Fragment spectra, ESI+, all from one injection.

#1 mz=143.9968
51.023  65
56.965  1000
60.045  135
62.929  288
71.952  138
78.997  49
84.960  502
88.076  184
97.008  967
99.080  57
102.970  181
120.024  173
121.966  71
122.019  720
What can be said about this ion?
No confident formula. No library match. Eluted at 5.2 min.

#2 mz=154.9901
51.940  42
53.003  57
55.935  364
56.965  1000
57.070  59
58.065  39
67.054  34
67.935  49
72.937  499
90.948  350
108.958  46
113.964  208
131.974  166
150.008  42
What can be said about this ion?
Likely inorganic or metal-containing ion. Confidence 0.80. Eluted at 5.1 min.

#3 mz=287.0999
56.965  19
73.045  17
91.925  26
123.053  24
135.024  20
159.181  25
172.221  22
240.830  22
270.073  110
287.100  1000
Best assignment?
Tentative composition C13H16N2NaO4+. Confidence 0.72. Eluted at 5.2 min.
Peak formulas, by exact mass: 123.053 C4H8N2NaO+ (loss of C9H8O3) | 270.073 C13H13NNaO4+ (loss of NH3) | 287.100 C13H16N2NaO4+ precursor

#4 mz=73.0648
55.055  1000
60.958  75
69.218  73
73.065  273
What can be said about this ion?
Likely formula C4H8O ([M+H]+, ion C4H9O+). Confidence 0.95. Eluted at 5.1 min.
Possible structures for C4H8O [M+H]+ (probability): Tetrahydrofuran, C1CCOC1, p=34% | Butanone, CCC(C)=O, p=8% | 2-methylpropanal, CC(C)C=O, p=6% | Cyclobutanol, OC1CCC1, p=3% | not listed, p=49%
Peak formulas, by exact mass: 55.055 C4H7+ (loss of H2O) | 73.065 C4H9O+ precursor

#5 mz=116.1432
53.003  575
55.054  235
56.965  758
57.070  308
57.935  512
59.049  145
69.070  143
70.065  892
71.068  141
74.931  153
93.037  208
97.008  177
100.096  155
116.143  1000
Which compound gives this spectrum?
Precursor loses C3H9N to 57.070. By mass alone: 57.070 C4H9+. No confident formula. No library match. Eluted at 5.1 min.

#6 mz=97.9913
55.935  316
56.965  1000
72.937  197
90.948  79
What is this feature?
Likely inorganic or metal-containing ion. Confidence 0.80. Eluted at 5.3 min.

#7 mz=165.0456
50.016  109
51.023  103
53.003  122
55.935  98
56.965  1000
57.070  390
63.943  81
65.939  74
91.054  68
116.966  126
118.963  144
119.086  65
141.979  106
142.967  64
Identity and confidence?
By mass alone: 91.054 C7H7+, 51.023 C4H3+. No confident formula. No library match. Eluted at 5.1 min.

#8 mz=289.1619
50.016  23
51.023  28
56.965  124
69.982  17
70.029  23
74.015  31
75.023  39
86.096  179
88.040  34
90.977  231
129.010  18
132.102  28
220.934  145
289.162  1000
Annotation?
By mass alone: 88.040 C3H6NO2+, 86.096 C5H12N+, 70.029 C3H4NO+, 51.023 C4H3+. No confident formula. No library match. Eluted at 5.3 min.

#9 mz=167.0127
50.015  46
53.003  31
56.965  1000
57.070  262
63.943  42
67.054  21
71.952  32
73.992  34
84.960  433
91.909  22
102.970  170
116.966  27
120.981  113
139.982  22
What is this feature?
Likely inorganic or metal-containing ion. Confidence 0.80. Eluted at 5.2 min.

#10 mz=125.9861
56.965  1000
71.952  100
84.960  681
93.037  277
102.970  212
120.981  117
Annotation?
Likely inorganic or metal-containing ion. Confidence 0.80. Eluted at 5.2 min.

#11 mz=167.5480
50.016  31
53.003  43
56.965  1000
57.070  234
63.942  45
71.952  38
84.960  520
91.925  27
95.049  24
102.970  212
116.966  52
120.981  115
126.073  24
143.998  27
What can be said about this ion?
Likely inorganic or metal-containing ion. Confidence 0.80. Eluted at 5.3 min.

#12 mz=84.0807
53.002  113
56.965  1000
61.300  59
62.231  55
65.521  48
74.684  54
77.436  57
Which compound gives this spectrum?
Composition C5H10N+; not identified further. A better scan would help confirm this. Some main peaks are unassigned, so the spectrum may be mixed. Eluted at 5.1 min.

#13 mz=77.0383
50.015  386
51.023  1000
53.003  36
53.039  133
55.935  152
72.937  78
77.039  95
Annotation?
[M+H-H2O]+ of C6H6O; best candidate, uncertain: Phenol, Oc1ccccc1. Confidence 0.68. Eluted at 5.3 min.
Possible structures for C6H6O [M+H-H2O]+ (probability): Phenol, Oc1ccccc1, p=68% | not listed, p=32%
Peak formulas, by exact mass: 50.015 C4H2+• | 51.023 C4H3+ (loss of C2H2) | 77.039 C6H5+ precursor

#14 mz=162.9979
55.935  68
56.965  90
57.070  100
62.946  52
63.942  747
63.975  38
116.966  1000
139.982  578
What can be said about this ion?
Likely inorganic or metal-containing ion. Confidence 0.80. Eluted at 5.1 min.

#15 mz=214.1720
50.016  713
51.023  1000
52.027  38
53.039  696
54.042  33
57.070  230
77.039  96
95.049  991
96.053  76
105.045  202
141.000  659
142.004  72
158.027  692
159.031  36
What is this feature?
No confident formula. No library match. Eluted at 5.3 min.

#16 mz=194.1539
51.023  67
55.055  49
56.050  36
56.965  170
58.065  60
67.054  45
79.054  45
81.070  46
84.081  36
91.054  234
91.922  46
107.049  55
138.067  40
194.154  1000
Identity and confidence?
Tentative composition C12H20NO+. Confidence 0.86. Eluted at 5.2 min.
Peak formulas, by exact mass: 51.023 C4H3+ (loss of C8H17NO) | 55.055 C4H7+ (loss of C8H13NO) | 56.050 C3H6N+ (loss of C9H14O) | 58.065 C3H8N+ (loss of C9H12O) | 67.054 C5H7+ (loss of C7H13NO) | 79.054 C6H7+ (loss of C6H13NO) | 81.070 C6H9+ (loss of C6H11NO) | 84.081 C5H10N+ (loss of C7H10O) | 91.054 C7H7+ (loss of C5H13NO) | 107.049 C7H7O+ (loss of C5H13N) | 194.154 C12H20NO+ precursor

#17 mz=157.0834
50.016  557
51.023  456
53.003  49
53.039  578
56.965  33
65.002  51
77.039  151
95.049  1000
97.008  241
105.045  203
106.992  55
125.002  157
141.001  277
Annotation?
Tentative composition C6H14NaO3+. This spectrum alone may not be enough to confirm it. Eluted at 5.2 min.

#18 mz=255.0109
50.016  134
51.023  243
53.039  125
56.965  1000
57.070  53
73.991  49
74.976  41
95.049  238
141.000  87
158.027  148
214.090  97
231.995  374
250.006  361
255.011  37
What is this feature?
By mass alone: 53.039 C4H5+, 51.023 C4H3+. No confident formula. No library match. Eluted at 5.2 min.

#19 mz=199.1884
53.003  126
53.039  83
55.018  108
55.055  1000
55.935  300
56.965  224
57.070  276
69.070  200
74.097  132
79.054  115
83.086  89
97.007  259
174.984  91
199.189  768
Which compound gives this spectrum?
Likely formula C12H23NO ([M+H]+, ion C12H24NO+). The selected precursor is its M+1 isotope peak. Confidence 0.86. Eluted at 5.2 min.

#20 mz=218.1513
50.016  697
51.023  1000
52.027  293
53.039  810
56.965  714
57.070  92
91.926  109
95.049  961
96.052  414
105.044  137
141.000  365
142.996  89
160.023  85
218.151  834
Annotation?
Likely formula C12H21NO ([M+Na]+, ion C12H21NNaO+). Another ion of the same compound would help confirm this. Confidence 0.70. Eluted at 5.3 min.
Peak formulas, by exact mass: 50.016 C4H2+• | 51.023 C4H3+ (loss of C8H18NNaO) | 53.039 C4H5+ (loss of C8H16NNaO) | 57.070 C4H9+ (loss of C8H12NNaO) | 95.049 C6H7O+ (loss of C6H14NNa) | 218.151 C12H21NNaO+ precursor

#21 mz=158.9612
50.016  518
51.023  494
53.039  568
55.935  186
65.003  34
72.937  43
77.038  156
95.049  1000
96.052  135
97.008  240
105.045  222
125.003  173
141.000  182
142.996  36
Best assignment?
Likely iron adduct ion: FeC3H5NO3+. A better scan would help confirm this. Confidence 0.95. Eluted at 5.2 min.

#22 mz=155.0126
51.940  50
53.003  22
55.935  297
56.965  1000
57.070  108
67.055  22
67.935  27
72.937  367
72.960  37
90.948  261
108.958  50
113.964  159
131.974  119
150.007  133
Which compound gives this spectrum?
Likely inorganic or metal-containing ion. Confidence 0.80. Eluted at 5.2 min.

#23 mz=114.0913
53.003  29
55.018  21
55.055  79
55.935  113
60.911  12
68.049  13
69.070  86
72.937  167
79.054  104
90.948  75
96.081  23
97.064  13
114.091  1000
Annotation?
Composition C6H12NO+; not identified further. Eluted at 5.1 min.

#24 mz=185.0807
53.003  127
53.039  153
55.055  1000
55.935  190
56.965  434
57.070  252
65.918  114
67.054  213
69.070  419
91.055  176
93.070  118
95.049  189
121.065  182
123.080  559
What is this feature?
Likely formula C9H12O4 ([M+H]+, ion C9H13O4+). Confidence 0.88. Eluted at 5.3 min.
Peak formulas, by exact mass: 53.003 C3HO+ (loss of C6H12O3) | 53.039 C4H5+ (loss of C5H8O4) | 55.055 C4H7+ (loss of C5H6O4) | 57.070 C4H9+ (loss of C5H4O4) | 67.054 C5H7+ (loss of C4H6O4) | 69.070 C5H9+ (loss of C4H4O4) | 91.055 C7H7+ (loss of C2H6O4) | 93.070 C7H9+ (loss of C2H4O4) | 95.049 C6H7O+ (loss of C3H6O3) | 121.065 C8H9O+ (loss of CH2O2 + H2O) | 123.080 C8H11O+ (loss of CH2O3)

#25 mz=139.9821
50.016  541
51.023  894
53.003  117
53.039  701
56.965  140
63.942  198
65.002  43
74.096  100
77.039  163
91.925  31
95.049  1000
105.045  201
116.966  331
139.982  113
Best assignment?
No confident formula. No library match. Eluted at 5.2 min.

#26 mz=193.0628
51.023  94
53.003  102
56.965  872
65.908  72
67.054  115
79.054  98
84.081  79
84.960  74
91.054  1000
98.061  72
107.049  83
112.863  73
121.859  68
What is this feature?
By mass alone: 91.054 C7H7+, 84.081 C5H10N+, 79.054 C6H7+, 67.054 C5H7+, 51.023 C4H3+. No confident formula. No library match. Eluted at 5.2 min.

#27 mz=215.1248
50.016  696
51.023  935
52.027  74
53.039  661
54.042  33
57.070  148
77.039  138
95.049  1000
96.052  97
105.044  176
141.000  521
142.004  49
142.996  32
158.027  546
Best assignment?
Ranked ion formulas (unconfirmed): C9H20NaO4+ (score 0.80, explains 58%); C7H15N6O2+ (score 0.17, explains 65%). If right, neutral C9H20O4, [M+Na]+. Assuming C9H20NaO4+: assigned ions: 95.049 C6H7O+, 77.039 C6H5+, 57.070 C4H9+, 53.039 C4H5+, 51.023 C4H3+. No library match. Eluted at 5.1 min.

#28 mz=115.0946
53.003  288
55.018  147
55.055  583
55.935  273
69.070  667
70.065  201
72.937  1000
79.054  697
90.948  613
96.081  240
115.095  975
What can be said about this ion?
Composition C6H12NO+; not identified further. The selected precursor is its M+1 isotope peak. Confidence 0.98. Eluted at 5.3 min.

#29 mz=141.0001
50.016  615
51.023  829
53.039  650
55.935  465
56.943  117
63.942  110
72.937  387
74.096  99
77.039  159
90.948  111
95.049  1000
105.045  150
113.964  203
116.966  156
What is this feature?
Composition C6H5O2S+; not identified further. Some main peaks are unassigned, so the spectrum may be mixed. Eluted at 5.1 min.

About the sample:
Organism: Homo sapiens
Mass spectrometer: Q Exactive
Study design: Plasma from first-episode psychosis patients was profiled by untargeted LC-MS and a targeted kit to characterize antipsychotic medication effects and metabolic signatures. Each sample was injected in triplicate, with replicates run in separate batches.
Material: plasma
Clinical group: first episode psychosis
Project: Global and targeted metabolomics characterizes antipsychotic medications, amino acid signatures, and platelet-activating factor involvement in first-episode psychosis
